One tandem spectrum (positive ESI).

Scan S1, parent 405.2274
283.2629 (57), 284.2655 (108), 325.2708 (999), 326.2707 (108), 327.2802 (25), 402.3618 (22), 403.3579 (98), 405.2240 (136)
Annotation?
Ion formula probably C18H38NaO6S+. Estimated probability 0.54. tR 6.4 min.
Possible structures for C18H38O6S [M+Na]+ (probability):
  2-(2-tetradecoxyethoxy)ethyl hydrogen sulfate, CCCCCCCCCCCCCCOCCOCCOS(=O)(=O)O 0.19
  not listed 0.81
Peak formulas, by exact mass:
  325.2708 C18H38NaO3+ (loss of SO3)
  405.2240 C18H38NaO6S+ precursor

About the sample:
Species: Homo sapiens
Instrument: maXis
Preparation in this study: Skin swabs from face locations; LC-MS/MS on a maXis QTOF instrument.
Time: day 1, 24 hours after first use
Treatment: Colgate facial cleanser
Material: facial skin swab
Data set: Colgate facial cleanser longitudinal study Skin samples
